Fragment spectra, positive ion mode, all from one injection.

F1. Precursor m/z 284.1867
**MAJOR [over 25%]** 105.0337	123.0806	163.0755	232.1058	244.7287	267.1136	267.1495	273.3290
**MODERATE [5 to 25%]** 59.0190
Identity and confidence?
Best ion formula, uncertain: C15H26NO4+. A better scan would help confirm this. Observed at 238 s.

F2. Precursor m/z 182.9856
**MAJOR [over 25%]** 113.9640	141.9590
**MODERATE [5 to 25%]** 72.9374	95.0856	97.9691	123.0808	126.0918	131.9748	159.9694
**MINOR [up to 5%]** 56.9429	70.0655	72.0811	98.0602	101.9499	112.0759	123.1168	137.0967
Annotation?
Likely inorganic or metal-containing ion. (p = 0.80). Observed at 239 s.

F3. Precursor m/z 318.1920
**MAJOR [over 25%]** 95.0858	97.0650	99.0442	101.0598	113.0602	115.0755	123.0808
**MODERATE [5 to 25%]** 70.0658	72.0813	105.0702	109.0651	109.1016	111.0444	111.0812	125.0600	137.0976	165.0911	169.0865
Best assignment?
Tentative formulas, best first: C15H28NO6+ (score 0.71, explains 88%). Assuming C15H28NO6+: main product ions: 169.0865 C9H13O3+, 165.0911 C10H13O2+, 125.0600 C7H9O2+, 123.0808 C8H11O+, 115.0755 C6H11O2+, 113.0602 C6H9O2+, 111.0812 C7H11O+, 111.0444 C6H7O2+, 109.1016 C8H13+, 109.0651 C7H9O+, 105.0702 C8H9+, 101.0598 C5H9O2+, 99.0442 C5H7O2+, 97.0650 C6H9O+, 95.0858 C7H11+, 72.0813 C4H10N+, 70.0658 C4H8N+. Observed at 240 s.

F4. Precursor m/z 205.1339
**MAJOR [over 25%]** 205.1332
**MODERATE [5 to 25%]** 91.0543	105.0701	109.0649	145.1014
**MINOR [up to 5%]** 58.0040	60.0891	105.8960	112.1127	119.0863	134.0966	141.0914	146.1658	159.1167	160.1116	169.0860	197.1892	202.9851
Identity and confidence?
Best ion formula, uncertain: C12H17N2O+. (p = 0.83). Observed at 240 s.
Peak formulas, by exact mass: 91.0543: C7H7+ | 105.0701: C8H9+ | 109.0649: C7H9O+ | 112.1127: C7H14N+ | 119.0863: C9H11+ | 134.0966: C9H12N+ | 145.1014: C11H13+ | 160.1116: C11H14N+ | 205.1332: C12H17N2O+ (precursor)

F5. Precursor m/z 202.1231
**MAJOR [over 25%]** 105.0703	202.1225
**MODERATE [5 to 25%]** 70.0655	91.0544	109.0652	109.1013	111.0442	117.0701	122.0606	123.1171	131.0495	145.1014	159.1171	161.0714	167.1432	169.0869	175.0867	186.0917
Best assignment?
Best ion formula, uncertain: C13H16NO+. (p = 0.89). Observed at 241 s.
Peak formulas, by exact mass: 70.0655: C4H8N+ | 91.0544: C7H7+ | 105.0703: C8H9+ | 109.0652: C7H9O+ | 109.1013: C8H13+ | 117.0701: C9H9+ | 122.0606: C7H8NO+ | 131.0495: C9H7O+ | 145.1014: C11H13+ | 159.1171: C12H15+ | 186.0917: C12H12NO+ | 202.1225: C13H16NO+ (precursor)

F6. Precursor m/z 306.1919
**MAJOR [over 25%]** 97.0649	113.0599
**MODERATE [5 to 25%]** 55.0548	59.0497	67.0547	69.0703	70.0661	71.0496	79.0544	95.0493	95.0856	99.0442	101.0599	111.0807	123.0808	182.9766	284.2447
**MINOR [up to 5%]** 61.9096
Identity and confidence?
Tentative formulas, best first: C14H28NO6+ (score 0.85, explains 82%). Assuming C14H28NO6+: assigned ions: 123.0808 C8H11O+, 113.0599 C6H9O2+, 111.0807 C7H11O+, 101.0599 C5H9O2+, 99.0442 C5H7O2+, 97.0649 C6H9O+, 95.0856 C7H11+, 95.0493 C6H7O+, 79.0544 C6H7+, 71.0496 C4H7O+, 69.0703 C5H9+, 67.0547 C5H7+, 59.0497 C3H7O+, 55.0548 C4H7+. Observed at 242 s.

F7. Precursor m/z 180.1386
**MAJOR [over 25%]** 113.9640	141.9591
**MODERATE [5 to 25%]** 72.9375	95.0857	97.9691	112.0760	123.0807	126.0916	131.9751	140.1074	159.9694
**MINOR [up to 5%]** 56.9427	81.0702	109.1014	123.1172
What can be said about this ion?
Best ion formula, uncertain: C11H18NO+. Much of the strong signal is not assigned to this ion. Observed at 242 s.

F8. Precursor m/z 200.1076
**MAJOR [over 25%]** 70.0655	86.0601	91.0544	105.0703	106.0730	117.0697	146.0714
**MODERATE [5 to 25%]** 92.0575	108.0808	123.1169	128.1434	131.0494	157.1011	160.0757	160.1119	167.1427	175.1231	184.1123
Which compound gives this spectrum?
C13H14NO+; most likely C13H13NO as [M+H]+. No structure assigned. A better scan would help confirm this. (p = 0.79). Observed at 244 s.
Possible structures for C13H13NO [M+H]+ (probability): 3-phenyl-1-(1H-pyrrol-2-yl)propan-1-one, O=C(CCc1ccccc1)c1ccc[nH]1 (0.30) | 3-Phenyl-1-(pyrrol-1-yl)propan-1-one, O=C(CCc1ccccc1)n1cccc1 (0.04) | none of these (0.66)
Peak formulas, by exact mass: 70.0655: C4H8N+ | 86.0601: C4H8NO+ | 91.0544: C7H7+ | 105.0703: C8H9+ | 108.0808: C7H10N+ | 117.0697: C9H9+ | 131.0494: C9H7O+ | 157.1011: C12H13+ | 160.0757: C10H10NO+

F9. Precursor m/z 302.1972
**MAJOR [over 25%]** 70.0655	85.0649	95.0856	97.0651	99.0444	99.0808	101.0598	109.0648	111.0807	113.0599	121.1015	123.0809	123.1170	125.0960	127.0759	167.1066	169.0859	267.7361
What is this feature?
Best ion formula, uncertain: C15H28NO5+. A better scan would help confirm this. (p = 0.61). Observed at 244 s.
Peak formulas, by exact mass: 85.0649: C5H9O+ | 95.0856: C7H11+ | 97.0651: C6H9O+ | 99.0444: C5H7O2+ | 99.0808: C6H11O+ | 101.0598: C5H9O2+ | 109.0648: C7H9O+ | 111.0807: C7H11O+ | 113.0599: C6H9O2+ | 121.1015: C9H13+ | 123.0809: C8H11O+ | 123.1170: C9H15+ | 125.0960: C8H13O+ | 127.0759: C7H11O2+ | 167.1066: C10H15O2+ | 169.0859: C9H13O3+

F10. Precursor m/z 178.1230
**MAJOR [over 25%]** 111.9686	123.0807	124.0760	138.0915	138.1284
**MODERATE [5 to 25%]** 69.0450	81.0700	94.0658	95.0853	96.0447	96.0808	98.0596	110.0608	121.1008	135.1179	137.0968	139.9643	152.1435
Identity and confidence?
Best ion formula, uncertain: C11H16NO+. (p = 0.84). Observed at 246 s.
Peak formulas, by exact mass: 81.0700: C6H9+ | 94.0658: C6H8N+ | 95.0853: C7H11+ | 96.0447: C5H6NO+ | 96.0808: C6H10N+ | 98.0596: C5H8NO+ | 110.0608: C6H8NO+ | 121.1008: C9H13+ | 123.0807: C8H11O+ | 124.0760: C7H10NO+ | 135.1179: C10H15+ | 137.0968: C9H13O+ | 138.0915: C8H12NO+

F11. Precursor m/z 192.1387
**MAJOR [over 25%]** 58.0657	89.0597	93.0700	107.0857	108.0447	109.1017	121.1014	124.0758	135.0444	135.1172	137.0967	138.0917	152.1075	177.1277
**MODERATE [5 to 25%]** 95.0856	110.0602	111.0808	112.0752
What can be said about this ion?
C12H18NO+; most likely C12H17NO as [M+H]+. No structure assigned. A better scan would help confirm this. (p = 0.87). Observed at 247 s.
Peak formulas, by exact mass: 58.0657: C3H8N+ | 93.0700: C7H9+ | 95.0856: C7H11+ | 107.0857: C8H11+ | 108.0447: C6H6NO+ | 109.1017: C8H13+ | 110.0602: C6H8NO+ | 111.0808: C7H11O+ | 112.0752: C6H10NO+ | 121.1014: C9H13+ | 124.0758: C7H10NO+ | 135.1172: C10H15+ | 137.0967: C9H13O+ | 138.0917: C8H12NO+ | 152.1075: C9H14NO+

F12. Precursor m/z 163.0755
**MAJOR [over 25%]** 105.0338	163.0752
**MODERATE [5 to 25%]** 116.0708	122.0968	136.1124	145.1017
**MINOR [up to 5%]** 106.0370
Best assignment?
C10H11O2+; most likely C10H10O2 as [M+H]+. No structure assigned. (p = 0.87). Observed at 247 s.
Possible structures for C10H10O2 [M+H]+ (probability): 1-hexa-1,3,5-triynoxybutan-2-ol, C#CC#CC#COCC(O)CC (0.17) | 1-(7-methoxycyclohepta-1,3,4,6-tetraen-1-yl)ethanone, COC1=CC=C=CC=C1C(C)=O (0.12) | Allyl benzoate, C=CCOC(=O)c1ccccc1 (0.11) | none of these (0.60)
Peak formulas, by exact mass: 105.0338: C7H5O+ | 163.0752: C10H11O2+ (precursor)

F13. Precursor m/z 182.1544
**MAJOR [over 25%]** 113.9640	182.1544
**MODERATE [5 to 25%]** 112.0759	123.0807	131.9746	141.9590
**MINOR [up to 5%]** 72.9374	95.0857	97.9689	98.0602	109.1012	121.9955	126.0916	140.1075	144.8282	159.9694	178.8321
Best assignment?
Best ion formula, uncertain: C11H20NO+. Observed at 248 s.

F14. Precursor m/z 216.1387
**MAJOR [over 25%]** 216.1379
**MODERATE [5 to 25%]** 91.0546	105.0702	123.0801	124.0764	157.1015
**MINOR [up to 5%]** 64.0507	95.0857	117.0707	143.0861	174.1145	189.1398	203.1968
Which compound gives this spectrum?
C14H18NO+; most likely C14H17NO as [M+H]+. No structure assigned. (p = 0.71). Observed at 248 s.
Peak formulas, by exact mass: 91.0546: C7H7+ | 95.0857: C7H11+ | 105.0702: C8H9+ | 117.0707: C9H9+ | 123.0801: C8H11O+ | 124.0764: C7H10NO+ | 143.0861: C11H11+ | 157.1015: C12H13+ | 216.1379: C14H18NO+ (precursor)

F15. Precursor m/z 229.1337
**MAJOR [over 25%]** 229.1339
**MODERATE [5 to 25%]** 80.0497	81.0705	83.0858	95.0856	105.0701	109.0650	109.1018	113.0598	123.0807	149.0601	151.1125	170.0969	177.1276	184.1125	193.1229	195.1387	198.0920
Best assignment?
C14H17N2O+; most likely C14H16N2O as [M+H]+. No structure assigned. (p = 0.78). Observed at 249 s.
Peak formulas, by exact mass: 80.0497: C5H6N+ | 81.0705: C6H9+ | 83.0858: C6H11+ | 95.0856: C7H11+ | 105.0701: C8H9+ | 109.0650: C7H9O+ | 109.1018: C8H13+ | 123.0807: C8H11O+ | 151.1125: C10H15O+ | 170.0969: C12H12N+ | 184.1125: C13H14N+ | 198.0920: C13H12NO+ | 229.1339: C14H17N2O+ (precursor)

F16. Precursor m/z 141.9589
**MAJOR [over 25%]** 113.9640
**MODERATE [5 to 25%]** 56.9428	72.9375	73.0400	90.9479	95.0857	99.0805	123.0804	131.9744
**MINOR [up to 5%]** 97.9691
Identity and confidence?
Reads as iron adduct ion (FeC3H4NO2+). (p = 0.97). Observed at 249 s.

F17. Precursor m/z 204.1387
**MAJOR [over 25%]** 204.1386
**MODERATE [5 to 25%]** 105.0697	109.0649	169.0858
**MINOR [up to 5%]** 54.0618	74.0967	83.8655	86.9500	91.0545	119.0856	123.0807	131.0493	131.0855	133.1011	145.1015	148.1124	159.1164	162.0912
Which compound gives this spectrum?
Best ion formula, uncertain: C13H18NO+. (p = 0.82). Observed at 251 s.
Peak formulas, by exact mass: 74.0967: C4H12N+ | 91.0545: C7H7+ | 105.0697: C8H9+ | 109.0649: C7H9O+ | 119.0856: C9H11+ | 123.0807: C8H11O+ | 131.0493: C9H7O+ | 131.0855: C10H11+ | 133.1011: C10H13+ | 145.1015: C11H13+ | 148.1124: C10H14N+ | 159.1164: C12H15+ | 162.0912: C10H12NO+ | 204.1386: C13H18NO+ (precursor)

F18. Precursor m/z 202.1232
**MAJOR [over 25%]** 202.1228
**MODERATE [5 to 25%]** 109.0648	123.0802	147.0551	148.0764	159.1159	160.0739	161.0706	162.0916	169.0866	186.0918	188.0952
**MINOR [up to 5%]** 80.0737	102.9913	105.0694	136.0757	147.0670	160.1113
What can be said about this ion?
Best ion formula, uncertain: C13H16NO+. A better scan would help confirm this. Observed at 251 s.

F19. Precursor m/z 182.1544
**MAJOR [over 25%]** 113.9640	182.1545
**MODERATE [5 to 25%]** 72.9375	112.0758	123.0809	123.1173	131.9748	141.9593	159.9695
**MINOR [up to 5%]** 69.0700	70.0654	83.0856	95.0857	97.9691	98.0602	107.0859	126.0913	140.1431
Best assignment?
Best ion formula, uncertain: C11H20NO+. Observed at 253 s.

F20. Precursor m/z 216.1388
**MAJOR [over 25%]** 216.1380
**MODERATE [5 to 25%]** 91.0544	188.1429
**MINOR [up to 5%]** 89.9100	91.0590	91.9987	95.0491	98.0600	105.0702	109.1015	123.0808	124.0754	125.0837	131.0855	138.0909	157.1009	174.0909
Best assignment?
Best ion formula, uncertain: C14H18NO+. (p = 0.78). Observed at 253 s.
Peak formulas, by exact mass: 91.0544: C7H7+ | 95.0491: C6H7O+ | 98.0600: C5H8NO+ | 105.0702: C8H9+ | 109.1015: C8H13+ | 123.0808: C8H11O+ | 124.0754: C7H10NO+ | 131.0855: C10H11+ | 138.0909: C8H12NO+ | 157.1009: C12H13+ | 174.0909: C11H12NO+ | 188.1429: C13H18N+ | 216.1380: C14H18NO+ (precursor)

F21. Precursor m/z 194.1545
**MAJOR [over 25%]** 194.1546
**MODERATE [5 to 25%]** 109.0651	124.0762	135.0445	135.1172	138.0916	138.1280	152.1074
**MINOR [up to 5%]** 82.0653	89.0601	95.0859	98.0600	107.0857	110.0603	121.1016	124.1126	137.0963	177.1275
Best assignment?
C12H20NO+; most likely C12H19NO as [M+H]+. No structure assigned. (p = 0.86). Observed at 257 s.
Peak formulas, by exact mass: 82.0653: C5H8N+ | 95.0859: C7H11+ | 98.0600: C5H8NO+ | 107.0857: C8H11+ | 109.0651: C7H9O+ | 110.0603: C6H8NO+ | 121.1016: C9H13+ | 124.0762: C7H10NO+ | 124.1126: C8H14N+ | 135.1172: C10H15+ | 137.0963: C9H13O+ | 138.0916: C8H12NO+ | 138.1280: C9H16N+ | 152.1074: C9H14NO+ | 177.1275: C12H17O+ | 194.1546: C12H20NO+ (precursor)

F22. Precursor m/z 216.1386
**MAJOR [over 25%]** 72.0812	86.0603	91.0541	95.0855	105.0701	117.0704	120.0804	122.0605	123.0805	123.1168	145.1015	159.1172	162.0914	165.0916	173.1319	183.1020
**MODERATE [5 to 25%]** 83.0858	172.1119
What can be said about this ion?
C14H18NO+; most likely C14H17NO as [M+H]+. No structure assigned. (p = 0.71). Observed at 257 s.
Peak formulas, by exact mass: 72.0812: C4H10N+ | 83.0858: C6H11+ | 86.0603: C4H8NO+ | 91.0541: C7H7+ | 95.0855: C7H11+ | 105.0701: C8H9+ | 117.0704: C9H9+ | 120.0804: C8H10N+ | 122.0605: C7H8NO+ | 123.0805: C8H11O+ | 123.1168: C9H15+ | 145.1015: C11H13+ | 159.1172: C12H15+ | 162.0914: C10H12NO+ | 172.1119: C12H14N+ | 173.1319: C13H17+

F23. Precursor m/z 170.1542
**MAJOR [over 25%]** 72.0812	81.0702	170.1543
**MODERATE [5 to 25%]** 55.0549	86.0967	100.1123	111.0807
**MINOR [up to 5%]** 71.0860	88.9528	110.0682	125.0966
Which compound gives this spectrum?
C10H20NO+; most likely C10H19NO as [M+H]+. No structure assigned. (p = 0.86). Observed at 258 s.
Peak formulas, by exact mass: 55.0549: C4H7+ | 71.0860: C5H11+ | 72.0812: C4H10N+ | 81.0702: C6H9+ | 86.0967: C5H12N+ | 100.1123: C6H14N+ | 111.0807: C7H11O+ | 125.0966: C8H13O+ | 170.1543: C10H20NO+ (precursor)

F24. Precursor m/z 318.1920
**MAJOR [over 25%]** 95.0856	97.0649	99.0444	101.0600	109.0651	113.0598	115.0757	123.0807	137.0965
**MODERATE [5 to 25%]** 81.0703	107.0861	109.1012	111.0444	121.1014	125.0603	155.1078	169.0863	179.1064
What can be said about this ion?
Tentative formulas, best first: C15H28NO6+ (score 0.78, explains 92%). Assuming C15H28NO6+: fragment formulas: 169.0863 C9H13O3+, 155.1078 C9H15O2+, 137.0965 C9H13O+, 125.0603 C7H9O2+, 123.0807 C8H11O+, 121.1014 C9H13+, 115.0757 C6H11O2+, 113.0598 C6H9O2+, 111.0444 C6H7O2+, 109.1012 C8H13+, 109.0651 C7H9O+, 107.0861 C8H11+, 101.0600 C5H9O2+, 99.0444 C5H7O2+, 97.0649 C6H9O+, 95.0856 C7H11+, 81.0703 C6H9+. Observed at 258 s.

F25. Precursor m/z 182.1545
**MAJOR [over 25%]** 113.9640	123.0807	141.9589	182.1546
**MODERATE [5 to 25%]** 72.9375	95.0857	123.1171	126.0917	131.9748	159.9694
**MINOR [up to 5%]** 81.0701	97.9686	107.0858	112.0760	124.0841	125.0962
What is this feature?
Best ion formula, uncertain: C11H20NO+. Much of the strong signal is not assigned to this ion. Observed at 258 s.

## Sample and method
Organism or sample type: Homo sapiens
MS platform: Q Exactive
Material: tooth crown (enamel and dentin)
Method: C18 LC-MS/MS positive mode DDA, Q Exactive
Treatment: hydrogen peroxide bleaching
Data set: phase 3 300 human teeth samples
